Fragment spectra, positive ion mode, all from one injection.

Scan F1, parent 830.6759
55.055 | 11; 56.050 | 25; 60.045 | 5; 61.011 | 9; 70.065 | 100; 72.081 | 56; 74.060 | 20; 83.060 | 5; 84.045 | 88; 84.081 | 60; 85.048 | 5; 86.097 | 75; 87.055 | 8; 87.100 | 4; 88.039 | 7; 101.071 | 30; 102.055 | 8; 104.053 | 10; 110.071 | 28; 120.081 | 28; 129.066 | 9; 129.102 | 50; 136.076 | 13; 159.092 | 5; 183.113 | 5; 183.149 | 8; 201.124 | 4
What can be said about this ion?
Small ions: 159.092 C10H11N2+, 136.076 C8H10NO+, 129.102 C6H13N2O+, 129.066 C5H9N2O2+, 120.081 C8H10N+, 110.071 C5H8N3+, 102.055 C4H8NO2+, 101.071 C4H9N2O+, 88.039 C3H6NO2+, 87.055 C3H7N2O+, 86.097 C5H12N+, 84.081 C5H10N+, 84.045 C4H6NO+, 74.060 C3H8NO+, 72.081 C4H10N+, 70.065 C4H8N+, 60.045 C2H6NO+, 56.050 C3H6N+, 55.055 C4H7+. RT = 321 s

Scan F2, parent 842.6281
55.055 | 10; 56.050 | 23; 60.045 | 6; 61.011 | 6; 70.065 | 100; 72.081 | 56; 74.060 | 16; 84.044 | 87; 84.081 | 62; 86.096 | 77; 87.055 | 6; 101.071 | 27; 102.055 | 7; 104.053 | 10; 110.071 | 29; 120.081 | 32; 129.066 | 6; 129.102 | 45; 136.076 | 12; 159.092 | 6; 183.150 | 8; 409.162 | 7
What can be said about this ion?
Small ions: 136.076 C8H10NO+, 129.102 C6H13N2O+, 129.066 C5H9N2O2+, 120.081 C8H10N+, 110.071 C5H8N3+, 102.055 C4H8NO2+, 101.071 C4H9N2O+, 87.055 C3H7N2O+, 86.096 C5H12N+, 84.081 C5H10N+, 84.044 C4H6NO+, 74.060 C3H8NO+, 72.081 C4H10N+, 70.065 C4H8N+, 60.045 C2H6NO+, 56.050 C3H6N+. RT = 322 s

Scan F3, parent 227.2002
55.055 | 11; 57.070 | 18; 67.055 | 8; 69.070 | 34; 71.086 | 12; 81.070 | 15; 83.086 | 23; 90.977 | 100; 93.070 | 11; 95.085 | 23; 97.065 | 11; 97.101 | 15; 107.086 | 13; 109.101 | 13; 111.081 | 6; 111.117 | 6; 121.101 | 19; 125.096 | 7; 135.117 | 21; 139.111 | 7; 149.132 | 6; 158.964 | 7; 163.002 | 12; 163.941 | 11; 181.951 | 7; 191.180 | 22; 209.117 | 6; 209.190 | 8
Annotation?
Ion C14H27O2+, likely [M+H]+ of C14H26O2; structure open. Confidence 0.92. RT = 325 s.
Peak assignments: 209.190: C14H25O+ loss of H2O; 191.180: C14H23+ loss of 2 H2O; 149.132: C11H17+ loss of C3H10O2; 139.111: C9H15O+ loss of C5H12O; 125.096: C8H13O+; 121.101: C9H13+; 111.117: C8H15+; 111.081: C7H11O+; 109.101: C8H13+; 107.086: C8H11+; 97.101: C7H13+; 97.065: C6H9O+; 95.085: C7H11+; 93.070: C7H9+; 83.086: C6H11+; 81.070: C6H9+; 71.086: C5H11+; 69.070: C5H9+; 67.055: C5H7+; 57.070: C4H9+; 55.055: C4H7+

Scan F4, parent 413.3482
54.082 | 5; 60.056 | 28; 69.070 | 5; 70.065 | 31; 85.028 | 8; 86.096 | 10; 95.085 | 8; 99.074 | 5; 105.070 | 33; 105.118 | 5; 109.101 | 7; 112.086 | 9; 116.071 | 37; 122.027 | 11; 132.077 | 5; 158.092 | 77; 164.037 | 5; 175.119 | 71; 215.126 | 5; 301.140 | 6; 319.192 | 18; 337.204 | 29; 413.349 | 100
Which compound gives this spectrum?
Tentatively C16:0 N-Acyl Arginine, CCCCCCCCCCCCCCCC(=O)NC(CCCN=C(N)N)C(=O)O or a related isomer (C22H44N4O3, [M+H]+). Likely class: Carboxylic acids and derivatives. This scan alone may not settle the call. Confidence 0.69. RT = 346 s.
Possible structures for C22H44N4O3 [M+H]+ (probability): C16:0 N-Acyl Arginine, CCCCCCCCCCCCCCCC(=O)NC(CCCN=C(N)N)C(=O)O: 0.69; something else: 0.31
Peak assignments: 413.349: C22H45N4O3+ (precursor); 175.119: C6H15N4O2+; 158.092: C6H12N3O2+; 132.077: C4H10N3O2+; 116.071: C5H10NO2+; 112.086: C5H10N3+; 109.101: C8H13+; 105.070: C8H9+; 95.085: C7H11+; 86.096: C5H12N+; 85.028: C4H5O2+; 70.065: C4H8N+; 69.070: C5H9+

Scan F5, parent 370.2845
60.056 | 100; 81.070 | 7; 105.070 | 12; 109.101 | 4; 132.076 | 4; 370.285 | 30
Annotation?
Formula candidates: C23H36N3O+ (83% of fragment height). The first would be C23H35N3O as [M+H]+. Assuming C23H36N3O+: main product ions: 109.101 C8H13+, 105.070 C8H9+, 81.070 C6H9+. RT = 385 s

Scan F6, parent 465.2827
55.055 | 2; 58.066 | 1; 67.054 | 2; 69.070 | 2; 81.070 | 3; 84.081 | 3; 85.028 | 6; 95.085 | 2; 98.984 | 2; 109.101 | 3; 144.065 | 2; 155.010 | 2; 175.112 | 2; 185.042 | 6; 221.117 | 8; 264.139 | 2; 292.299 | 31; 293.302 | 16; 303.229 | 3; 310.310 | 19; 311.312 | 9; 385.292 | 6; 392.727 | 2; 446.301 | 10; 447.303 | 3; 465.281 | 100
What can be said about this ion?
Ion formula C24H42NaO7+; adduct and structure open. Another ion of the same compound would help confirm this. RT = 393 s

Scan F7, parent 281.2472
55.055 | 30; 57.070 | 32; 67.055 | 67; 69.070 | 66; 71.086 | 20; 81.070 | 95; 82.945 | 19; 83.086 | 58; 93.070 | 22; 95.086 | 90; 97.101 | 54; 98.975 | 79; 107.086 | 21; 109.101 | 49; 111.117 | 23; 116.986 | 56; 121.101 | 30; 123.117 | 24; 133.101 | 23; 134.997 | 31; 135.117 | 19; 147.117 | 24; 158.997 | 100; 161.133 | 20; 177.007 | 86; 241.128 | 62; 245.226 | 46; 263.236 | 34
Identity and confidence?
Ion formula C18H33O2+; adduct and structure open. Confidence 1.00. RT = 394 s.
Peak assignments: 263.236: C18H31O+ loss of H2O; 245.226: C18H29+ loss of 2 H2O; 147.117: C11H15+; 135.117: C10H15+; 133.101: C10H13+; 123.117: C9H15+; 121.101: C9H13+; 111.117: C8H15+; 109.101: C8H13+; 107.086: C8H11+; 97.101: C7H13+; 95.086: C7H11+; 93.070: C7H9+; 83.086: C6H11+; 81.070: C6H9+; 71.086: C5H11+; 69.070: C5H9+; 67.055: C5H7+; 57.070: C4H9+; 55.055: C4H7+

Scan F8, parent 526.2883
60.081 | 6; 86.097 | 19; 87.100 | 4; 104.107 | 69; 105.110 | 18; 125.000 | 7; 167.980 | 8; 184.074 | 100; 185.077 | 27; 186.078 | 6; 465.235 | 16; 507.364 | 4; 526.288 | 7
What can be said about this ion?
Small ions: 104.107 C5H14NO+, 86.097 C5H12N+, 60.081 C3H10N+. Formula candidates: C27H41N3NaO6+ (76% of fragment height). RT = 412 s
